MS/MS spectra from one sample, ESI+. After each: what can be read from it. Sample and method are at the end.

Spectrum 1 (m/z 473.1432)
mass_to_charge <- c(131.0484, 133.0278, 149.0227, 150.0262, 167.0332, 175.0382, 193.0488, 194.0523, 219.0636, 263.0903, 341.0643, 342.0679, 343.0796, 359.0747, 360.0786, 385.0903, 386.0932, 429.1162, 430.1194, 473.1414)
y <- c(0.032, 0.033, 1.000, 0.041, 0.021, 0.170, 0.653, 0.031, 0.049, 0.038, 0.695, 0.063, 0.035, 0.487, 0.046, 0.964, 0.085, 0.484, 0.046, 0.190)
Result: Fragment formulas: 385.0903 C20H17O8+, 149.0227 C8H5O3+. [M+H]+ of C24H24O10; a weak lead is O=C1OCCOCCOC(=O)c2cccc(c2)C(=O)OCCOCCOC(=O)c2cccc1c2 or something close to it. (p = 0.52). Eluted at 835 s.
Possible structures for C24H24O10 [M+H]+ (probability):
O=C1OCCOCCOC(=O)c2ccc(cc2)C(=O)OCCOCCOC(=O)c2ccc1cc2 (30%)
O=C1OCCOCCOC(=O)c2cccc(c2)C(=O)OCCOCCOC(=O)c2cccc1c2 (10%)
O=C1OCCOCCOC(=O)c2ccccc2C(=O)OCCOCCOC(=O)c2ccccc21 (5%)
other (55%)

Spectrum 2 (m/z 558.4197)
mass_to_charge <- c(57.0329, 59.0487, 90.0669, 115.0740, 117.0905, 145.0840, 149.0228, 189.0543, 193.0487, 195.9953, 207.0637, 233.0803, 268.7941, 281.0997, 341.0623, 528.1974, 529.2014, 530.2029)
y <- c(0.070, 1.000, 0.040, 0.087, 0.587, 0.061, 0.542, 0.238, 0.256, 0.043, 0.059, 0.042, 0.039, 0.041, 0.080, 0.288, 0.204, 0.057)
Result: Peaks explained: 117.0905 C6H13O2+, 59.0487 C3H7O+. [M+NH4]+ of C27H56O10, probably PPG (9), CC(O)COC(C)COC(C)COC(C)COC(C)COC(C)COC(C)COC(C)COC(C)CO. (p = 0.83). Eluted at 857 s.
Possible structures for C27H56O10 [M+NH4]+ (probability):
PPG (9), CC(O)COC(C)COC(C)COC(C)COC(C)COC(C)COC(C)COC(C)COC(C)CO (83%)
other (17%)

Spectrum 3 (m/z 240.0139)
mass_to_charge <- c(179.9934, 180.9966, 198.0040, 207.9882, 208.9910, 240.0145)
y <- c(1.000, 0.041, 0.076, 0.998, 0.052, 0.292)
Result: Fragment formulas: 207.9882 C9H6NOS2+, 179.9934 C8H6NS2+. [M+H]+ of C10H9NO2S2, probably methyl 2-(1,3-benzothiazol-2-ylsulfanyl)acetate, COC(=O)CSc1nc2ccccc2s1. (p = 0.80). Eluted at 861 s.
Possible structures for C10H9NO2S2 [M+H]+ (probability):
methyl 2-(1,3-benzothiazol-2-ylsulfanyl)acetate, COC(=O)CSc1nc2ccccc2s1 (80%)
other (20%)

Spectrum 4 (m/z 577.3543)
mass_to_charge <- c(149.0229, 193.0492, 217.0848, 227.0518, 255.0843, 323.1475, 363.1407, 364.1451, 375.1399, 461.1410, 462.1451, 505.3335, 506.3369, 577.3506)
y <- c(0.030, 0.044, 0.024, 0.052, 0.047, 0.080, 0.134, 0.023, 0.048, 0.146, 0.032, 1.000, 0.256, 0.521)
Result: C27H54NaO11+; most likely C27H54O11 as [M+Na]+. No structure assigned. This scan alone may not settle the call. (p = 0.80). Eluted at 864 s.
Possible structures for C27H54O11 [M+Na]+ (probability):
CC(O)COC(C)COC(C)COC(C)COC(C)COC(C)COC(C)COC(C)COCCC(=O)O (23%)
CCCCCCCCOCCOCCOCCOCCOCCOCCOCCOCCOCCC(=O)O (22%)
other (55%)

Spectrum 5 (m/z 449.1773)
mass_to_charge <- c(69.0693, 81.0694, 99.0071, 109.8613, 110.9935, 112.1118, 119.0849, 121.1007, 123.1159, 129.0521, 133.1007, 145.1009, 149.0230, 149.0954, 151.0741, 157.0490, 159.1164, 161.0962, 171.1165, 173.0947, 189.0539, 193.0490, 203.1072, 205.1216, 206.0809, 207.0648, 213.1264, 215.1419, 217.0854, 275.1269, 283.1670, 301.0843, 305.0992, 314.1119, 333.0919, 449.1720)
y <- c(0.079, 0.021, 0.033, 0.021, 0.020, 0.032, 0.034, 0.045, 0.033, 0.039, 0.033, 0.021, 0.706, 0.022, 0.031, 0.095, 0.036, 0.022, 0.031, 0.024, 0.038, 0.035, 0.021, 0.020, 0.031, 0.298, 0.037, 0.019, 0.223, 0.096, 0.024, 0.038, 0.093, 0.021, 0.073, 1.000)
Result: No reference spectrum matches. Ranked ion formulas (unconfirmed): C21H30NaO9+, score 0.32. Small ions: 157.0490 C7H9O4+, 121.1007 C9H13+, 69.0693 C5H9+. Eluted at 866 s.

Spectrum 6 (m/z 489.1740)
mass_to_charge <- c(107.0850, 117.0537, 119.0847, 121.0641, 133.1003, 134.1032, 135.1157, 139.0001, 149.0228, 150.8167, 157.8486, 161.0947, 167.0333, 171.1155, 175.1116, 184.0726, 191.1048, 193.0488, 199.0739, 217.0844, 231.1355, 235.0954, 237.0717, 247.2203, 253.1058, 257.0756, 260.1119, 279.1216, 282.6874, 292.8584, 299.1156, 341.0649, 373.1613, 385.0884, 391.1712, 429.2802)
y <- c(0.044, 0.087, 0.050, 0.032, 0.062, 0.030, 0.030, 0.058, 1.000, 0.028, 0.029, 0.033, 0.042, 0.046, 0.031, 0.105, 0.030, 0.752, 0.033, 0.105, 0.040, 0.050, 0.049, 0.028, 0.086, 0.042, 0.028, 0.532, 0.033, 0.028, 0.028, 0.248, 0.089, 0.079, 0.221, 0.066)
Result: Assigned ions: 341.0649 C18H13O7+, 279.1216 C15H19O5+, 217.0844 C13H13O3+, 193.0488 C10H9O4+, 149.0228 C8H5O3+, 117.0537 C5H9O3+. Tentative composition C25H29O10+. (p = 0.51). Eluted at 870 s.

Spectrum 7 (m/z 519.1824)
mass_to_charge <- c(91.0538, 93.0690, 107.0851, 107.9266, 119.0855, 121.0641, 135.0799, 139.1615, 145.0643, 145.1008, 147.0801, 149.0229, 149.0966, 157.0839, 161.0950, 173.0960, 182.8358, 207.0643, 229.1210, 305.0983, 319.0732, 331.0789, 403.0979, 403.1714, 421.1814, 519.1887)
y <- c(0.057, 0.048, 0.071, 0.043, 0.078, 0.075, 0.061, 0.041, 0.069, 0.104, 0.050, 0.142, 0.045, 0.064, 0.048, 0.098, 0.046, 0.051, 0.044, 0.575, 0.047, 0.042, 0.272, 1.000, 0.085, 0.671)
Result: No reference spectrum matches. No formula scored well. Small ions: 145.1008 C11H13+, 121.0641 C8H9O+, 119.0855 C9H11+. Eluted at 871 s.

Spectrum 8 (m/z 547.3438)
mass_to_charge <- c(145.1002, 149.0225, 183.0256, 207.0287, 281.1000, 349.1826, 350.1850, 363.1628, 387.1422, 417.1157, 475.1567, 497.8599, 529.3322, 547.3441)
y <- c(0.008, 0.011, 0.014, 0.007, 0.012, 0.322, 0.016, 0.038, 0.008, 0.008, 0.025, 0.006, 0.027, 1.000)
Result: Assigned ions: 529.3322 C26H50NaO9+, 349.1826 C14H30NaO8+. C26H52NaO10+; most likely C26H52O10 as [M+Na]+. No structure assigned. (p = 0.70). Eluted at 873 s.

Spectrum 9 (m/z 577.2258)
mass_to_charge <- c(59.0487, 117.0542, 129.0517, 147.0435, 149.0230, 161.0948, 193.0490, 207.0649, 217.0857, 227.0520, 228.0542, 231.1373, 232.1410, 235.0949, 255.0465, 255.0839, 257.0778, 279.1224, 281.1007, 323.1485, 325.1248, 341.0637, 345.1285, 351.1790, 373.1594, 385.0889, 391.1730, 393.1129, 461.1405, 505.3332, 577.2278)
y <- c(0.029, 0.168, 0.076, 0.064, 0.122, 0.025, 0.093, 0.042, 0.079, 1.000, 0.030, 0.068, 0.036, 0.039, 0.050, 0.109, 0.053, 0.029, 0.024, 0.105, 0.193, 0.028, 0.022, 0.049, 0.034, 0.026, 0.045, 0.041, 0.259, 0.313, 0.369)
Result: C27H38NaO12+; most likely C27H38O12 as [M+Na]+. No structure assigned. This scan alone may not settle the call. (p = 0.79). Eluted at 879 s.

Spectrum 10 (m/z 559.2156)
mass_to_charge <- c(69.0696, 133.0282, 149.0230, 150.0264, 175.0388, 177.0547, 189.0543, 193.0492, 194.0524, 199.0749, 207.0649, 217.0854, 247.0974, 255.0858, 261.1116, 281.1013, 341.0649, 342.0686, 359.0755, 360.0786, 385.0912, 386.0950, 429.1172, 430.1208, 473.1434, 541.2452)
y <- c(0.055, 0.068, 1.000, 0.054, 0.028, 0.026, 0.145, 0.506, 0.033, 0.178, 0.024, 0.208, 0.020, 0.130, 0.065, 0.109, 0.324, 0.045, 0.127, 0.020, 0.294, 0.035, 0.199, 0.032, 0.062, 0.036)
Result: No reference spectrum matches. Ranked ion formulas (unconfirmed): C29H35O11+, score 0.78. If C29H35O11+: fragment formulas: 193.0492 C10H9O4+, 149.0230 C8H5O3+. Eluted at 880 s.

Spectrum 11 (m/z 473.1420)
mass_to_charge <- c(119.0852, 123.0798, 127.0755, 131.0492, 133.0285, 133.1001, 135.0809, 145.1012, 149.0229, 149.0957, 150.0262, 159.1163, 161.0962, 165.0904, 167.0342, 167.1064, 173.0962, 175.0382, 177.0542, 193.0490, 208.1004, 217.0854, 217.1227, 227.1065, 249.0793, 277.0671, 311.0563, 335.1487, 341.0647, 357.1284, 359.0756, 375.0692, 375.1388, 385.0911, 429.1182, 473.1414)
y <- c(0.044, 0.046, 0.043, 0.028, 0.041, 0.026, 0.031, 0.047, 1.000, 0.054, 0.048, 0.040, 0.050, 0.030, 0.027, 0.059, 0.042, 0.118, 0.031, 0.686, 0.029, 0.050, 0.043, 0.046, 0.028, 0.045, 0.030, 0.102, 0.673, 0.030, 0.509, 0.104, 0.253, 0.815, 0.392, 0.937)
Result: [M+H]+ of C24H24O10; a weak lead is O=C1OCCOCCOC(=O)c2cccc(c2)C(=O)OCCOCCOC(=O)c2cccc1c2 or something close to it. Likely class: Carboxylic acids and derivatives. (p = 0.52). Eluted at 881 s.
Possible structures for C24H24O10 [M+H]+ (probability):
O=C1OCCOCCOC(=O)c2ccc(cc2)C(=O)OCCOCCOC(=O)c2ccc1cc2 (30%)
O=C1OCCOCCOC(=O)c2cccc(c2)C(=O)OCCOCCOC(=O)c2cccc1c2 (10%)
O=C1OCCOCCOC(=O)c2ccccc2C(=O)OCCOCCOC(=O)c2ccccc21 (5%)
other (55%)

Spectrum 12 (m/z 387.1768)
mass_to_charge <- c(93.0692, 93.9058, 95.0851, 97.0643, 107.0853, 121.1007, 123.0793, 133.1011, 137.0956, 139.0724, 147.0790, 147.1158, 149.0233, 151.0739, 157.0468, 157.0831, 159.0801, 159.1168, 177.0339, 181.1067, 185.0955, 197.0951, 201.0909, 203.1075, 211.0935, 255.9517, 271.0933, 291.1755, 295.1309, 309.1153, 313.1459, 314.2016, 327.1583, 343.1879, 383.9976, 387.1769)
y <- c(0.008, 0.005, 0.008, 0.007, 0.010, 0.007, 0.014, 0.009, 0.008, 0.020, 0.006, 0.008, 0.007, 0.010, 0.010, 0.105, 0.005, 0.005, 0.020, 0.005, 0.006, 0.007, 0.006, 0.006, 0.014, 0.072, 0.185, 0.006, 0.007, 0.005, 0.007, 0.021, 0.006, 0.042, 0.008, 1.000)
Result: Tentative composition C20H28NaO6+. (p = 0.68). Eluted at 883 s.

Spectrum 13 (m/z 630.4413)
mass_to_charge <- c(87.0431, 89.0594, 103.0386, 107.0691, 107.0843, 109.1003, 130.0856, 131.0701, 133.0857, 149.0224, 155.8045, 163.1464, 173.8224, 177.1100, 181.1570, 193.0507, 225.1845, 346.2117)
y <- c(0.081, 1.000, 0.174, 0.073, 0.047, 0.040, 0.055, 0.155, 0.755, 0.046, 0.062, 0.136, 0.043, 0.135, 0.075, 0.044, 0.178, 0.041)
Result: Assigned ions: 133.0857 C6H13O3+, 89.0594 C4H9O2+. [M+NH4]+ of C30H60O12; a weak lead is CCCCCCCCCC(=O)OCCOCCOCCOCCOCCOCCOCCOCCOCCOCCO or something close to it. (p = 0.51). Eluted at 888 s.

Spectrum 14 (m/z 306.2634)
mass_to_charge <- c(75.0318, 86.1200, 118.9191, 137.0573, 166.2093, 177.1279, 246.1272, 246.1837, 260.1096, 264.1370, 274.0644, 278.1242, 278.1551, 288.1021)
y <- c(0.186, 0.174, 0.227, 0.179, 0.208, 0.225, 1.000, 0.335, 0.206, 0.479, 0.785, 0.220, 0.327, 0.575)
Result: Tentative composition C16H36NO4+. This scan alone may not settle the call. Eluted at 893 s.

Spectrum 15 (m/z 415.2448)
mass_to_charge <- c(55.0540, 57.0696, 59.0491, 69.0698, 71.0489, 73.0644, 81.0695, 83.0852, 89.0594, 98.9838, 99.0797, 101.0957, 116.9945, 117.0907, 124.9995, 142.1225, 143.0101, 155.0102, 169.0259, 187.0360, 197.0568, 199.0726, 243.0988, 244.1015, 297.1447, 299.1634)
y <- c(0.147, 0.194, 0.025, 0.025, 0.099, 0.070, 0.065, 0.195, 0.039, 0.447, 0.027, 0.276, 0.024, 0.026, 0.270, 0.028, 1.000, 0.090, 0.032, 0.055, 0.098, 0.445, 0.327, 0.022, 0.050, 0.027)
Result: Main product ions: 143.0101 C2H8O5P+, 98.9838 H4O4P+. C18H40O8P+; most likely C18H39O8P as [M+H]+. No structure assigned. (p = 0.99). Eluted at 894 s.
Possible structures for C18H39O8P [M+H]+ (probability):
bis(2-butoxyethyl) 2-(3-hydroxybutoxy)ethyl phosphate, CCCCOCCOP(=O)(OCCOCCCC)OCCOCCC(C)O (30%)
bis(2-butoxyethyl) 2-(2-hydroxybutoxy)ethyl phosphate, CCCCOCCOP(=O)(OCCOCCCC)OCCOCC(O)CC (in silico) (6%)
bis(2-butoxyethyl) 2-(4-hydroxybutoxy)ethyl phosphate, CCCCOCCOP(=O)(OCCOCCCC)OCCOCCCCO (5%)
bis(2-butoxyethyl) 2-(1-hydroxybutoxy)ethyl phosphate, CCCCOCCOP(=O)(OCCOCCCC)OCCOC(O)CCC (5%)
other (54%)

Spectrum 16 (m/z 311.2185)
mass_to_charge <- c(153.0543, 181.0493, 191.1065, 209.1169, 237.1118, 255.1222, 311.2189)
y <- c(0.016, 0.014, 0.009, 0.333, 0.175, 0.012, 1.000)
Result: Tentative composition C16H32NaO4+. This ion alone may not settle the call. Eluted at 895 s.

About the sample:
Source given for the study: environmental samples
MS platform: Q Exactive
Study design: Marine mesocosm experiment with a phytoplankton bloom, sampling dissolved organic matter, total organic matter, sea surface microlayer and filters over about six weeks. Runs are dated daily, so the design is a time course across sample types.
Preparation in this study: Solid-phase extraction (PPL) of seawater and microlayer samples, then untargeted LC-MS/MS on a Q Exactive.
Material: dissolved organic matter
Extract: solid-phase extraction (PPL)
Setting: seaspray mesocosm
Data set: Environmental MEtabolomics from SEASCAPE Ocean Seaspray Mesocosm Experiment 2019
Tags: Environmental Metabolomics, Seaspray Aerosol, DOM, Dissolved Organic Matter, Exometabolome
